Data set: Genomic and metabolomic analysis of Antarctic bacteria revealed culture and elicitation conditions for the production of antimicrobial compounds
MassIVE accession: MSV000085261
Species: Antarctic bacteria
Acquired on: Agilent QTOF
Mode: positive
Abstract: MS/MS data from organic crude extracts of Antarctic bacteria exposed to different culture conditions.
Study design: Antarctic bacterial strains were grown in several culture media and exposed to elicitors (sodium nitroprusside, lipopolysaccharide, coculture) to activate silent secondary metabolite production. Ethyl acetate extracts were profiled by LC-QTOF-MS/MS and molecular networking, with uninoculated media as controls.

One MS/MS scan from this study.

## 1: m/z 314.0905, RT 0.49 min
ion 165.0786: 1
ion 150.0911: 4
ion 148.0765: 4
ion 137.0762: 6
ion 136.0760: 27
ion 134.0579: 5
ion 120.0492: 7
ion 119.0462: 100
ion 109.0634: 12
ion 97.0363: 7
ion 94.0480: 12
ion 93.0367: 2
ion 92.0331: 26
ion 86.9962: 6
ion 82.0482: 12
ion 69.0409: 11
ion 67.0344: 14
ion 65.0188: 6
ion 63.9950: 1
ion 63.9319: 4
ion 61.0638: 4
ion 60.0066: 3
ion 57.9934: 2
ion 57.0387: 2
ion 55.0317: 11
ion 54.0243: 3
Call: Ion C11H16N5O4S+, likely [M+H]+ of C11H15N5O4S; structure open. This scan alone may not settle the call. (p = 0.92).
Candidates for C11H15N5O4S [M+H]+, with the chance of each: 5'-Deoxy-5'-(methylsulfinyl)adenosine, C[S+]([O-])CC1OC(n2cnc3c(N)ncnc32)C(O)C1O, p=19% | something else, p=81%
Fragment ions: 148.0765: C9H10NO+ loss of C2H6N4O3S | 136.0760: C8H10NO+ loss of C3H6N4O3S | 119.0462: C3H7N2O3+ loss of C8H9N3OS | 109.0634: C7H9O+ | 94.0480: C2H8NO3+ | 92.0331: C2H6NO3+
